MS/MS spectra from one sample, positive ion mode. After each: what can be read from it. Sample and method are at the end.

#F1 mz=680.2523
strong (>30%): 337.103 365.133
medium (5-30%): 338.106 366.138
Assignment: Candidate ion formulas, none certain: C32H42NO15+ (100% of fragment height). Retention 8.6 min.

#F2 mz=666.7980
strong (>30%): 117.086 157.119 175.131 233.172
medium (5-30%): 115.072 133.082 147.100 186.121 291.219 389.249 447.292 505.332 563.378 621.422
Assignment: Unknown. Retention 10.2 min.

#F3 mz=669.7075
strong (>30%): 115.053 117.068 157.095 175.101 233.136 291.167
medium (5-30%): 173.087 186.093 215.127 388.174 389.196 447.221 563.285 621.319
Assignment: Low-mass fragments fit 117.068 C9H9+, 115.053 C9H7+. Retention 10.6 min.

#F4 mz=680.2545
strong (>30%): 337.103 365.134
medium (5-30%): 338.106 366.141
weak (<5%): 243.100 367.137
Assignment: Candidate ion formulas, none certain: C32H42NO15+ (72% of fragment height). Retention 13.7 min.

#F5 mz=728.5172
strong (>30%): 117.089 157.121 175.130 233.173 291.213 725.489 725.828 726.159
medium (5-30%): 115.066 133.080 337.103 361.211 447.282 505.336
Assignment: Candidate ion formulas, none certain: C40H75NO8P+ (80% of fragment height). Low-mass fragments fit 157.121 C9H17O2+. Retention 10.3 min.

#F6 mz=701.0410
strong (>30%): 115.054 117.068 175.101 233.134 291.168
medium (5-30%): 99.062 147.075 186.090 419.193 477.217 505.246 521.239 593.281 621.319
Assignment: Low-mass fragments fit 117.068 C9H9+, 115.054 C9H7+. Retention 10.5 min.

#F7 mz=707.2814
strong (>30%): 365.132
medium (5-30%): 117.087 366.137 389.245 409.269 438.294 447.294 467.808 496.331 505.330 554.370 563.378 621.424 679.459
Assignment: Best ion formula, uncertain: C40H44NaO10+. Retention 13.2 min.

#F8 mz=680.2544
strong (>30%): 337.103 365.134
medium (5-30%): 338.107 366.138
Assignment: Candidate ion formulas, none certain: C32H42NO15+ (93% of fragment height). Retention 11.5 min.

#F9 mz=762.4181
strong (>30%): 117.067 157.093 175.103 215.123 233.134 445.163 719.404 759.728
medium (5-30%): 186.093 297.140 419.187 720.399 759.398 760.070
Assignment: Mass differences fit C2H2O to 720.399, HNCO to 719.404. Retention 10.6 min.

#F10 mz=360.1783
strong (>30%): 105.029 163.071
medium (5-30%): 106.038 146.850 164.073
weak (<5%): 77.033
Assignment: Best ion formula, uncertain: C20H26NO5+. This scan alone may not settle the call. Much of the strong signal is not assigned to this ion. Retention 13.4 min.

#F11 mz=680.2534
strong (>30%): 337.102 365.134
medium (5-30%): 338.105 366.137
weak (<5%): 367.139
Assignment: Candidate ion formulas, none certain: C32H42NO15+ (89% of fragment height). Retention 13.1 min.

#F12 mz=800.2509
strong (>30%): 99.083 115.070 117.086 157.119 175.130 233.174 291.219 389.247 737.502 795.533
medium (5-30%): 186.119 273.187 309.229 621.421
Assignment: Unassigned. Retention 11.2 min.

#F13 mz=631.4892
strong (>30%): 321.239 [C20H33O3+] 333.238
medium (5-30%): 117.083 322.243 334.243 629.418 629.750 631.490 [C37H68NaO6+ precursor]
weak (<5%): 365.134
Assignment: Likely formula C37H68O6 ([M+Na]+, ion C37H68NaO6+). Likely class: Fatty Acyls. Retention 9.8 min.
Candidates for C37H68O6 [M+Na]+, with the chance of each: CCCCCCC(O)CC=CCCCCCCCC(=O)OCOC(=O)CCCCCCCC=CCC(O)CCCCCC (35%); CCCCCC=CCC(O)CCCCCCCCC(=O)OCOC(=O)CCCCCCCCC(O)CC=CCCCCC (6%); other (59%)

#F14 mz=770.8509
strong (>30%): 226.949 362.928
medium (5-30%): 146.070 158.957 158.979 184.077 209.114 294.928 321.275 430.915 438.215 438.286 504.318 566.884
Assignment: Probably not a sample metabolite as such: salt cluster ion, C11H7O18F6Na10+. This scan alone may not settle the call. Retention 13.3 min.

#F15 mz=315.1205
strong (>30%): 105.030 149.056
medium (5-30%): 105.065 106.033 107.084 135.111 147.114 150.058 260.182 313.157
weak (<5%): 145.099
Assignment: Low-mass fragments fit 135.111 C5H15N2O2+, 107.084 C8H11+. Retention 8.8 min.

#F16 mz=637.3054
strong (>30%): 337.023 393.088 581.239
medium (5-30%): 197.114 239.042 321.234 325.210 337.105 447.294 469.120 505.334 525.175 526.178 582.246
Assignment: Mass differences fit C4H8 to 581.239. Retention 8.6 min.

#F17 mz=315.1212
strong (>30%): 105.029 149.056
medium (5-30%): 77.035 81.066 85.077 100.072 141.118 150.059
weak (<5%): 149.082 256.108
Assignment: Best ion formula, uncertain: C18H19O5+. This spectrum alone may not be enough to confirm it. Much of the strong signal is not assigned to this ion. Retention 8.8 min.

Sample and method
Organism: Mus musculus
MS platform: maXis
Material: feces
Strain: C57BL/6NHsd
Data set: Letrozole Treated Mice Fecal Metabolome
